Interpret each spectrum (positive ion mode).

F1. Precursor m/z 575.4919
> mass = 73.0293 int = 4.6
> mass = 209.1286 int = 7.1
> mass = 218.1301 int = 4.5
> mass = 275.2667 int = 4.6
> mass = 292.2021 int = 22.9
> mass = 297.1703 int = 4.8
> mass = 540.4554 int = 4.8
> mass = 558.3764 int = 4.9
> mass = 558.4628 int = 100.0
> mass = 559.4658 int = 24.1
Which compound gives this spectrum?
Ion C34H63N4O3+, likely [M+NH4]+ of C34H59N3O3; structure open. Retention time: 8.3 min.
Ranked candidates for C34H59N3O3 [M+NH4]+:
- CCCCCCCCCCCCCCCCCC(=O)Nc1cc(NC(=O)C(C)(C)C)cc(NC(=O)C(C)(C)C)c1 (in silico): 17%
- other: 83%
Peak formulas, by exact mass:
- 73.0293 C3H5O2+
- 209.1286 C11H17N2O2+
- 218.1301 C12H16N3O+
- 292.2021 C16H26N3O2+
- 540.4554 C34H58N3O2+ (H2O + NH3 lost)
- 558.4628 C34H60N3O3+ (NH3 lost)

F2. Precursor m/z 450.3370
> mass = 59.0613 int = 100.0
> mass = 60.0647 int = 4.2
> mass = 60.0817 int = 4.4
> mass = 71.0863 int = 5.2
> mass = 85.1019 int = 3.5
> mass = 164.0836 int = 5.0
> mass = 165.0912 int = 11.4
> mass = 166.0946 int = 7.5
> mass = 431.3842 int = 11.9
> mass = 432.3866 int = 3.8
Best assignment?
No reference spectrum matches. Formula: undetermined. Low-mass fragments fit 71.0863 C5H11+, 59.0613 C2H7N2+. Retention time: 10.0 min.

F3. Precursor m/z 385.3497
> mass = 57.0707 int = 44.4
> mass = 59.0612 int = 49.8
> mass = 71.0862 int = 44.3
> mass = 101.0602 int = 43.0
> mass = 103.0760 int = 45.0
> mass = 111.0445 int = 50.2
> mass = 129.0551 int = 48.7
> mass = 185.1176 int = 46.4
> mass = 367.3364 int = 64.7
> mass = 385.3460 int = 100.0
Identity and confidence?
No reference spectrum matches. Formula: undetermined. Low-mass fragments fit 71.0862 C5H11+, 59.0612 C2H7N2+, 57.0707 C4H9+. Retention time: 8.7 min.

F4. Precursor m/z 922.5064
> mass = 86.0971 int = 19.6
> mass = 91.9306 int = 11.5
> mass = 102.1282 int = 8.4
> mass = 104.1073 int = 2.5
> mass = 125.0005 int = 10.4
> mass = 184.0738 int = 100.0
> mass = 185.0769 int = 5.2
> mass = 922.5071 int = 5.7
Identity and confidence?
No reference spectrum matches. Formula: undetermined. Low-mass fragments fit 102.1282 C6H16N+, 86.0971 C5H12N+. Retention time: 9.3 min.

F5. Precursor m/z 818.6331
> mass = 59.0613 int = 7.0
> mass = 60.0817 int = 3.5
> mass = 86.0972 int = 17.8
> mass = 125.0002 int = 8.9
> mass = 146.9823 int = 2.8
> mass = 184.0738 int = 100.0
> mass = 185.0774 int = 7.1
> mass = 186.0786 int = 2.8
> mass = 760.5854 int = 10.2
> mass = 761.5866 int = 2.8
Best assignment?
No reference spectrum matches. Formula: undetermined. Low-mass fragments fit 86.0972 C5H12N+, 59.0613 C2H7N2+. Retention time: 13.7 min.

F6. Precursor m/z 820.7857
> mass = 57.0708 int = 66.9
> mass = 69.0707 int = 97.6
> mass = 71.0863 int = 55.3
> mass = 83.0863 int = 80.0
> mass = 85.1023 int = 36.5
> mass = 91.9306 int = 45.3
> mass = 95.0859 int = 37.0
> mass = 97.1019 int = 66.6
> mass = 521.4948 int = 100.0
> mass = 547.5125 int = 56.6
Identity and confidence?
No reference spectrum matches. Formula: undetermined. Low-mass fragments fit 97.1019 C7H13+, 95.0859 C7H11+, 85.1023 C6H13+, 83.0863 C6H11+, 71.0863 C5H11+, 69.0707 C5H9+, 57.0708 C4H9+. Retention time: 16.8 min.

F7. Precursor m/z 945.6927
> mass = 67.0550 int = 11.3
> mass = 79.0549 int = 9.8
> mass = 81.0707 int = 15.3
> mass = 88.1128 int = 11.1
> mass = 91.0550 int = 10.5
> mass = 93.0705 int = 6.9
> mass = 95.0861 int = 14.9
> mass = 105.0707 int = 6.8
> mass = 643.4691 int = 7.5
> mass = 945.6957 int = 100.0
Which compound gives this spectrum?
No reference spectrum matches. Formula: undetermined. Low-mass fragments fit 105.0707 C8H9+, 95.0861 C7H11+, 93.0705 C7H9+, 91.0550 C7H7+, 88.1128 C5H14N+, 81.0707 C6H9+, 79.0549 C6H7+, 67.0550 C5H7+. Often a marker: 91.0550 (benzyl or tropylium); isomers are possible. Retention time: 15.1 min.

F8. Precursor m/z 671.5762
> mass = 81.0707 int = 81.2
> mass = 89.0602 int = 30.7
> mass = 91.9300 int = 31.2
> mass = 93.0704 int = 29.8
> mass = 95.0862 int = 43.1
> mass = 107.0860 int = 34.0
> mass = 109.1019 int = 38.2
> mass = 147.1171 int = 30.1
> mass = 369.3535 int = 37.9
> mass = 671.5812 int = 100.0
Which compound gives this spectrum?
Tentative composition C47H75O2+. This ion alone may not settle the call. Retention time: 16.5 min.
Peak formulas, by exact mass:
- 81.0707 C6H9+
- 93.0704 C7H9+
- 95.0862 C7H11+
- 107.0860 C8H11+
- 109.1019 C8H13+
- 147.1171 C11H15+
- 369.3535 C27H45+
- 671.5812 C47H75O2+ precursor

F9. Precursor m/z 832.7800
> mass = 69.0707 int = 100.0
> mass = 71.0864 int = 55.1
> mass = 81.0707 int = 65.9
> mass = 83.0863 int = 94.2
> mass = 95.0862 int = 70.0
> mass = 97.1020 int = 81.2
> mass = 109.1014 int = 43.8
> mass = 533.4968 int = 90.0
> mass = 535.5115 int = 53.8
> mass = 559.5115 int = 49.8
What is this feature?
Tentative composition C53H102NO5+. Retention time: 16.8 min.
Peak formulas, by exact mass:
- 69.0707 C5H9+
- 71.0864 C5H11+
- 81.0707 C6H9+
- 83.0863 C6H11+
- 95.0862 C7H11+
- 97.1020 C7H13+
- 109.1014 C8H13+
- 533.4968 C35H65O3+
- 535.5115 C35H67O3+
- 559.5115 C37H67O3+

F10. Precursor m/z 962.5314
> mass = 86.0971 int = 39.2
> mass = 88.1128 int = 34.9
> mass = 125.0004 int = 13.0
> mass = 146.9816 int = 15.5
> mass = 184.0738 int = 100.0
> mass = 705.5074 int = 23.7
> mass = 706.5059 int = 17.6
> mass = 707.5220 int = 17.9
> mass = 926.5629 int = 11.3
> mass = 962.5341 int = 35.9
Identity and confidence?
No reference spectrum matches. Formula: undetermined. Mass differences fit HCl to 926.5629. Low-mass fragments fit 88.1128 C5H14N+, 86.0971 C5H12N+. Retention time: 8.4 min.

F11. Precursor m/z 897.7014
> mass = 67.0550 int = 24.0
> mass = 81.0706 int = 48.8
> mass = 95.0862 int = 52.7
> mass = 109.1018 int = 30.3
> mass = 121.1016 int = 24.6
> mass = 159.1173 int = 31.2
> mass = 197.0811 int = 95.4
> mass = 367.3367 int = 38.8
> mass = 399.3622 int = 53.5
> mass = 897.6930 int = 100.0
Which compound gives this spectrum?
Tentative composition C57H94NaO6+. Retention time: 15.5 min.
Peak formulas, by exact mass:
- 67.0550 C5H7+
- 81.0706 C6H9+
- 95.0862 C7H11+
- 109.1018 C8H13+
- 121.1016 C9H13+
- 159.1173 C12H15+
- 197.0811 C10H13O4+
- 897.6930 C57H94NaO6+ precursor

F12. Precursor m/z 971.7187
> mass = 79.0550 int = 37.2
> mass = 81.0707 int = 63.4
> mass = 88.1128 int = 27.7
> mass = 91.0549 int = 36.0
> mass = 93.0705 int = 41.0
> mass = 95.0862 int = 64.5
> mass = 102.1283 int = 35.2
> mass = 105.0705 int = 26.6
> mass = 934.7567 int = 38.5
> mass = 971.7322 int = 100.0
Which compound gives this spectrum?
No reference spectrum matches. Formula: undetermined. Low-mass fragments fit 105.0705 C8H9+, 102.1283 C6H16N+, 95.0862 C7H11+, 93.0705 C7H9+, 91.0549 C7H7+, 88.1128 C5H14N+, 81.0707 C6H9+, 79.0550 C6H7+. Often a marker: 91.0549 (benzyl or tropylium); isomers are possible. Retention time: 15.6 min.

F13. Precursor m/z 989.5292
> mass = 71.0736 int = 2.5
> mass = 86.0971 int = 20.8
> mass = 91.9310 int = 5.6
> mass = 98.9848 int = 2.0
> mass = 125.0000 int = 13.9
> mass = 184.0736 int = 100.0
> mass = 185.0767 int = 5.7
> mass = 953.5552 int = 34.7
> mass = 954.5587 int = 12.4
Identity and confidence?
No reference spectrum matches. Formula: undetermined. Mass differences fit HCl to 953.5552. Low-mass fragments fit 86.0971 C5H12N+. Retention time: 9.0 min.

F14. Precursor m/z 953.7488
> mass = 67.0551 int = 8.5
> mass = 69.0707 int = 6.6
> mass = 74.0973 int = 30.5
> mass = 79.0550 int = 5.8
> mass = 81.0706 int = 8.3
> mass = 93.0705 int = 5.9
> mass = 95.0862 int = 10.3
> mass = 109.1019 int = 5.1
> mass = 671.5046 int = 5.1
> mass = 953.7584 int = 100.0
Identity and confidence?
Tentative composition C61H102NaO6+. Retention time: 16.3 min.
Peak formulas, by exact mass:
- 67.0551 C5H7+
- 69.0707 C5H9+
- 79.0550 C6H7+
- 81.0706 C6H9+
- 93.0705 C7H9+
- 95.0862 C7H11+
- 109.1019 C8H13+
- 953.7584 C61H102NaO6+ precursor

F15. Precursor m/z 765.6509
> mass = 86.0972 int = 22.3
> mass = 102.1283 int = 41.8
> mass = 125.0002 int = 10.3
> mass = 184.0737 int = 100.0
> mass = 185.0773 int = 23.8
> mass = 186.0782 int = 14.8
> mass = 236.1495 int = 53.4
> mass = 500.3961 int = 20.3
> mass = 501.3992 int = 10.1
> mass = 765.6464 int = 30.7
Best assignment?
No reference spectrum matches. Formula: undetermined. Low-mass fragments fit 102.1283 C6H16N+, 86.0972 C5H12N+. Retention time: 13.5 min.

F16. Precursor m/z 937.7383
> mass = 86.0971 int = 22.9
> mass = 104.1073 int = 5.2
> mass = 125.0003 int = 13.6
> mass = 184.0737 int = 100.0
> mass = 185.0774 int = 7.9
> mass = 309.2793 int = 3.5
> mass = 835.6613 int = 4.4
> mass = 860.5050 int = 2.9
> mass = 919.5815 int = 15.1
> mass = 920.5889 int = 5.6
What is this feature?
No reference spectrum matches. Formula: undetermined. Low-mass fragments fit 104.1073 C5H14NO+, 86.0971 C5H12N+. Retention time: 14.1 min.

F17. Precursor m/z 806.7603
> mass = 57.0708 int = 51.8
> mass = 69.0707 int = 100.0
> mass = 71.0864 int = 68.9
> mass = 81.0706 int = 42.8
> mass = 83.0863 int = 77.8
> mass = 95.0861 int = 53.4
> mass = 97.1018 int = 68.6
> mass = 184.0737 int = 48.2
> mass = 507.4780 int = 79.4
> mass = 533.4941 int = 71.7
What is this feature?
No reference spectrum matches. Formula: undetermined. Low-mass fragments fit 97.1018 C7H13+, 95.0861 C7H11+, 83.0863 C6H11+, 81.0706 C6H9+, 71.0864 C5H11+, 69.0707 C5H9+, 57.0708 C4H9+. Retention time: 16.7 min.

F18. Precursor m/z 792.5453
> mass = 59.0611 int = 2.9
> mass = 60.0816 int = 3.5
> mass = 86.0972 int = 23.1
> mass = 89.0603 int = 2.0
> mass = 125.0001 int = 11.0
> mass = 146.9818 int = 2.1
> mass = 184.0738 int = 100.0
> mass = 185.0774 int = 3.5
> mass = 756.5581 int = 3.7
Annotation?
Tentative composition C45H77NO8P+. Retention time: 11.5 min.

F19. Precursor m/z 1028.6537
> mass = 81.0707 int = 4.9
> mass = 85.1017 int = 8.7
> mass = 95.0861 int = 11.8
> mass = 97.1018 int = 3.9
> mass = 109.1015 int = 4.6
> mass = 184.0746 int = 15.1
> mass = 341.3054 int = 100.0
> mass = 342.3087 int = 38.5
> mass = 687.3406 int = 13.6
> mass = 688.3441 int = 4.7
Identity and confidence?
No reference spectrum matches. Formula: undetermined. Low-mass fragments fit 95.0861 C7H11+, 85.1017 C6H13+. Retention time: 12.9 min.

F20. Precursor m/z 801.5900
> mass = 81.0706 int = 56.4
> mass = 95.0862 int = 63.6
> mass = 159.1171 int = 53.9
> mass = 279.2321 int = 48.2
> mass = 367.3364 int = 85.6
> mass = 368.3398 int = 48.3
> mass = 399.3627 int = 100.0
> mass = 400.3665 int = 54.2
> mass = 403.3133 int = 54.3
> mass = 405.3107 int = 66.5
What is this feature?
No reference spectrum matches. Formula: undetermined. Low-mass fragments fit 159.1171 C12H15+, 95.0862 C7H11+, 81.0706 C6H9+. Retention time: 15.7 min.

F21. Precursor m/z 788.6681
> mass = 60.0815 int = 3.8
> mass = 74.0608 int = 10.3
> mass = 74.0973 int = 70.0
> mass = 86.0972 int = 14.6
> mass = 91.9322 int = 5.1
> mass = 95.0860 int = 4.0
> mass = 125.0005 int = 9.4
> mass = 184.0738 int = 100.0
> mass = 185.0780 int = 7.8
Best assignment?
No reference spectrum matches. Formula: undetermined. Low-mass fragments fit 86.0972 C5H12N+, 74.0973 C4H12N+, 74.0608 C3H8NO+. Retention time: 16.2 min.

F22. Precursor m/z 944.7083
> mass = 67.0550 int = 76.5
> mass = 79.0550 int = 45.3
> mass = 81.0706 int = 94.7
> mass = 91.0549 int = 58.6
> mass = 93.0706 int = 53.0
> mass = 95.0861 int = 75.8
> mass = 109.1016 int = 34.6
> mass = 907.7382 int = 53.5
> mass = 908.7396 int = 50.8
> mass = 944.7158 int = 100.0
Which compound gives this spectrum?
Tentative composition C58H99KNO6+. This ion alone may not settle the call. Retention time: 15.6 min.
Peak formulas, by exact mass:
- 67.0550 C5H7+
- 79.0550 C6H7+
- 81.0706 C6H9+
- 91.0549 C7H7+
- 93.0706 C7H9+
- 95.0861 C7H11+
- 109.1016 C8H13+
- 944.7158 C58H99KNO6+ precursor

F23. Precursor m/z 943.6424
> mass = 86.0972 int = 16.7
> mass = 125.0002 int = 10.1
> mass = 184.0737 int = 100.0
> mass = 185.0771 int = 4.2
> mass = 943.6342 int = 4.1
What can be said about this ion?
Tentative composition C50H92N2O12P+. Retention time: 11.1 min.
Peak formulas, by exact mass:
- 86.0972 C5H12N+
- 125.0002 C2H6O4P+
- 943.6342 C50H92N2O12P+ precursor

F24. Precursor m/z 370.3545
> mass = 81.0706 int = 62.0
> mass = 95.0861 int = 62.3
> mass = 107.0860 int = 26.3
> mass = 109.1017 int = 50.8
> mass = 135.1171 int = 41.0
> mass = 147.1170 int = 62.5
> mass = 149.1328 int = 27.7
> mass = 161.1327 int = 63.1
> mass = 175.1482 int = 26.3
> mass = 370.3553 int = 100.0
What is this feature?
Ion formula C27H45+; adduct and structure open. What was isolated is the M+1 isotope of that ion. Retention time: 12.4 min.

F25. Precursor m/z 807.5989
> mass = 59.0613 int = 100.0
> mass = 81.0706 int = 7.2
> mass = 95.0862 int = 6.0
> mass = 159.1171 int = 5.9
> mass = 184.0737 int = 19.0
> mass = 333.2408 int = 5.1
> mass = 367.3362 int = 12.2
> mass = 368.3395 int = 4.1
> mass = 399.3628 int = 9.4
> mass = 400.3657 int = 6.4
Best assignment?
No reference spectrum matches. Formula: undetermined. Low-mass fragments fit 159.1171 C12H15+, 95.0862 C7H11+, 81.0706 C6H9+, 59.0613 C2H7N2+. Retention time: 15.6 min.

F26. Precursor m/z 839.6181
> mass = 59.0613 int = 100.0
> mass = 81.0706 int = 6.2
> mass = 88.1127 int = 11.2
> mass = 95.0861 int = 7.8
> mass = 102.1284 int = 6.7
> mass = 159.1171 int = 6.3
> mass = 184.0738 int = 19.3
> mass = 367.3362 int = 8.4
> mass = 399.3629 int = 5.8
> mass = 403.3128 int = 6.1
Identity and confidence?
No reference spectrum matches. Formula: undetermined. Low-mass fragments fit 159.1171 C12H15+, 102.1284 C6H16N+, 95.0861 C7H11+, 88.1127 C5H14N+, 81.0706 C6H9+, 59.0613 C2H7N2+. Retention time: 16.0 min.

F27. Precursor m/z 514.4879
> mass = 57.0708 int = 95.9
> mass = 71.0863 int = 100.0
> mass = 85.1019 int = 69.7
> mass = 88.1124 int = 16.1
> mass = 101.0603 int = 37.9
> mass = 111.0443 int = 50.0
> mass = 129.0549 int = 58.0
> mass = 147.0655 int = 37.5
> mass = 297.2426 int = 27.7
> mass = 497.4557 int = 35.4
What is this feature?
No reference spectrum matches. Formula: undetermined. Low-mass fragments fit 88.1124 C5H14N+, 85.1019 C6H13+, 71.0863 C5H11+, 57.0708 C4H9+. Retention time: 12.1 min.

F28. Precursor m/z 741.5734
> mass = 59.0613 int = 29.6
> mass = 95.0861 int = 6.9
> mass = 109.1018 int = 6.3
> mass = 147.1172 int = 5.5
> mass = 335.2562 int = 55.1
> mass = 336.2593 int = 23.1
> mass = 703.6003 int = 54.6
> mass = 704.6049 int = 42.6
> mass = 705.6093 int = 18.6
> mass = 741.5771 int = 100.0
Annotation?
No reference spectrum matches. Formula: undetermined. Low-mass fragments fit 147.1172 C11H15+, 109.1018 C8H13+, 95.0861 C7H11+, 59.0613 C2H7N2+. Retention time: 16.4 min.

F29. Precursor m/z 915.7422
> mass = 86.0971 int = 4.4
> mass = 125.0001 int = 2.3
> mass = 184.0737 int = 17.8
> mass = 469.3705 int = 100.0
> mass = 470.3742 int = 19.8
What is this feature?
Tentative composition C58H100NaO6+. Retention time: 10.0 min.
Ranked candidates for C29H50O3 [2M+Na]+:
- Tocopherylquinone, CC1=C(C)C(=O)C(CCC(C)(O)CCCC(C)CCCC(C)CCCC(C)C)=C(C)C1=O: 30%
- other: 70%

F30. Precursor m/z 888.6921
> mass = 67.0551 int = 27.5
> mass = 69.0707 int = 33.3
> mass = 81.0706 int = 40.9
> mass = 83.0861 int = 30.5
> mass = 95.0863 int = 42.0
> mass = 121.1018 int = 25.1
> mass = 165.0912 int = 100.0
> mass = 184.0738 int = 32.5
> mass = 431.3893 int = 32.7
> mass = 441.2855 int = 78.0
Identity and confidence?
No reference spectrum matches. Formula: undetermined. Low-mass fragments fit 121.1018 C9H13+, 95.0863 C7H11+, 83.0861 C6H11+, 81.0706 C6H9+, 69.0707 C5H9+, 67.0551 C5H7+. Retention time: 14.3 min.

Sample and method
Species: Homo sapiens
Instrument: Q-Exactive
Preparation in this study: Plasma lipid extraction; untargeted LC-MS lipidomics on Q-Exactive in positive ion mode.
Method: positive mode LC-MS, Q-Exactive
Material: plasma
Clinical group: normal control
Dataset: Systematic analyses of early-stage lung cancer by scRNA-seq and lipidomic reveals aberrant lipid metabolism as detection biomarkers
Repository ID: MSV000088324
